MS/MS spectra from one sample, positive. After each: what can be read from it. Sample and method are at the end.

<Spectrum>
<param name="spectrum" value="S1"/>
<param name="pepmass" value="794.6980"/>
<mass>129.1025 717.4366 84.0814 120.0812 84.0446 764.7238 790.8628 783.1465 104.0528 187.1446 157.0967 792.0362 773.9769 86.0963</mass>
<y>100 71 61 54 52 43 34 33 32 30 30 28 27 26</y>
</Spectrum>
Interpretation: No confident match or formula. The spectrum may be mixed. Retention 14.6 min. Energy setting: 15.

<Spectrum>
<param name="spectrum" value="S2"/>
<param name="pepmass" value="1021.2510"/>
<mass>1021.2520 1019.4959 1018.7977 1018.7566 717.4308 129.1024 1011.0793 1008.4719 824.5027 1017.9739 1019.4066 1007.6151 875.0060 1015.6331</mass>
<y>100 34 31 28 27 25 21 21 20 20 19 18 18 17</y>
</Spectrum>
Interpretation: Reads as multiply charged ion. Another ion of the same compound would help confirm this. Estimated probability 0.90. The spectrum may be mixed. Retention 14.6 min. Energy setting: 15.

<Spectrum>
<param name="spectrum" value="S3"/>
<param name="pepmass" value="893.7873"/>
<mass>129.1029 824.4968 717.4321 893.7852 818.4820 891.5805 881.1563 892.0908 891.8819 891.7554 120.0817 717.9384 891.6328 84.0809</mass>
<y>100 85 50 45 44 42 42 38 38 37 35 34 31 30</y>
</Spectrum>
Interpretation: Not annotated. The spectrum may be mixed. Retention 14.6 min. Energy setting: 15.

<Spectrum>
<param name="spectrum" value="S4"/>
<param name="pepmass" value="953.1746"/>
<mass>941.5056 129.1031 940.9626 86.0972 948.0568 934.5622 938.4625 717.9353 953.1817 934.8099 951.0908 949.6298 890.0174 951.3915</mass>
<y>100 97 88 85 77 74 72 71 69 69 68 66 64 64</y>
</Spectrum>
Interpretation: Reads as multiply charged ion. Another ion of the same compound would help confirm this. Estimated probability 0.90. The spectrum may be mixed. Retention 14.6 min. Energy setting: 15.

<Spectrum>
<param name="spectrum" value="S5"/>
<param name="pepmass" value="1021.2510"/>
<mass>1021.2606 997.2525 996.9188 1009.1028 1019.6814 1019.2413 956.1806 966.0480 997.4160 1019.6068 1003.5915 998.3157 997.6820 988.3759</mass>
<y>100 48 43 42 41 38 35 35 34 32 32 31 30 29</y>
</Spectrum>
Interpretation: Reads as multiply charged ion. Another ion of the same compound would help confirm this. Estimated probability 0.90. The spectrum may be mixed. Retention 14.6 min. Energy setting: 15.

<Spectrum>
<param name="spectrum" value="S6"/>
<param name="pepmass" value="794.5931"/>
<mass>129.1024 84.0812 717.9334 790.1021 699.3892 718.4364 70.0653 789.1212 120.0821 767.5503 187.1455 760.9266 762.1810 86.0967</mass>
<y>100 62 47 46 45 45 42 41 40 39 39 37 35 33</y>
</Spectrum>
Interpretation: Reads as multiply charged ion. Another ion of the same compound would help confirm this. Estimated probability 0.90. The spectrum may be mixed. Retention 14.7 min. Energy setting: 15.

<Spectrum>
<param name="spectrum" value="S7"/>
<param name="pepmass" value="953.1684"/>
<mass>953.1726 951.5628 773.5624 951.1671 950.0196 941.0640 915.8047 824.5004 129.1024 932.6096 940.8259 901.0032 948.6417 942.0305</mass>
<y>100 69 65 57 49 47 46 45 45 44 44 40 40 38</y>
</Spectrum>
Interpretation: Reads as multiply charged ion. Another ion of the same compound would help confirm this. Estimated probability 0.90. The spectrum may be mixed. Retention 14.7 min. Energy setting: 15.

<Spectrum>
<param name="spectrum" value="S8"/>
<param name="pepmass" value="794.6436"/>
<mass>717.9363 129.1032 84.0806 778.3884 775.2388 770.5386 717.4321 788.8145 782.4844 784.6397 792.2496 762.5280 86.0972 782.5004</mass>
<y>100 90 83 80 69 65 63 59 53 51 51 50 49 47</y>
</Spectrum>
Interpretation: Reads as multiply charged ion. Another ion of the same compound would help confirm this. Estimated probability 0.90. The spectrum may be mixed. Retention 14.7 min. Energy setting: 15.

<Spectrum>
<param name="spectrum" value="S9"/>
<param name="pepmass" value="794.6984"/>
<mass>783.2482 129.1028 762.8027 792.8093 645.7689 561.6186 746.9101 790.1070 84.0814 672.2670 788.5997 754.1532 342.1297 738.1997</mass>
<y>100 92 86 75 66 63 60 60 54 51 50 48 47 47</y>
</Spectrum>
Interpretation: No annotation. The spectrum may be mixed. Retention 14.7 min. Energy setting: 15.

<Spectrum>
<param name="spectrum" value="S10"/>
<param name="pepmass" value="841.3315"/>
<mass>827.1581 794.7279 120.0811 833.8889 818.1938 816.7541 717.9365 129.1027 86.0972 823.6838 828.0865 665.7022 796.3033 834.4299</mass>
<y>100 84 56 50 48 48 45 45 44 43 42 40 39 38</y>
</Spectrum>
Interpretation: Losses from the precursor: CH3NO to 796.3033. The spectrum may be mixed. Retention 14.7 min. Energy setting: 15.

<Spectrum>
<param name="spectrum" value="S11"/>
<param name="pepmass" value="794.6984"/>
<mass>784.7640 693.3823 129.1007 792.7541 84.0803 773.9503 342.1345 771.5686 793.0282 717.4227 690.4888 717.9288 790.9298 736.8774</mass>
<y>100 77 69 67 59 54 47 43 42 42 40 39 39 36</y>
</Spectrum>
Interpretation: No annotation. The spectrum may be mixed. Retention 14.7 min. Energy setting: 15.

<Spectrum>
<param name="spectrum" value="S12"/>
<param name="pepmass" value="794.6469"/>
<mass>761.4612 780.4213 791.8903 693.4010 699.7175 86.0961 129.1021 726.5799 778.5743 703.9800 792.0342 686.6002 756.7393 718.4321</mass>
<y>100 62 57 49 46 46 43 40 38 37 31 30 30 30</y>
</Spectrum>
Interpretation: Reads as multiply charged ion. Another ion of the same compound would help confirm this. Estimated probability 0.90. The spectrum may be mixed. Retention 14.7 min. Energy setting: 15.

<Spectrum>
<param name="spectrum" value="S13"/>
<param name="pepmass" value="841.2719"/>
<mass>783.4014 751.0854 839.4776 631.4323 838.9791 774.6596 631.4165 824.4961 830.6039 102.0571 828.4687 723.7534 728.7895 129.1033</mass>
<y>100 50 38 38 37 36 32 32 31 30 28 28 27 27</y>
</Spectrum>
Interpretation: Not annotated. The spectrum may be mixed. Retention 14.8 min. Energy setting: 15.

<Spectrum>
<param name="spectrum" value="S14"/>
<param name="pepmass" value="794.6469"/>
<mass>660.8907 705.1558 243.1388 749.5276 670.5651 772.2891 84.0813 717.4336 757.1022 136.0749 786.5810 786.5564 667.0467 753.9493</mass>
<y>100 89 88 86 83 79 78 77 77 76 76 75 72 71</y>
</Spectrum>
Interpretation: Reads as multiply charged ion. Another ion of the same compound would help confirm this. Estimated probability 0.90. The spectrum may be mixed. Retention 14.8 min. Energy setting: 15.

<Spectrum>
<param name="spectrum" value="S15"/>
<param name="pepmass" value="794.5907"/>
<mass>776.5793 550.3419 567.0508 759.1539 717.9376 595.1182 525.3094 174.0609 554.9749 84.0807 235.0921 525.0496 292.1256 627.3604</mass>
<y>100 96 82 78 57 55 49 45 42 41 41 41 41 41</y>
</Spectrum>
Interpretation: Reads as multiply charged ion. Another ion of the same compound would help confirm this. Estimated probability 0.90. The spectrum may be mixed. Retention 14.8 min. Energy setting: 15.

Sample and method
Instrument: Waters SYNAPT G2-S
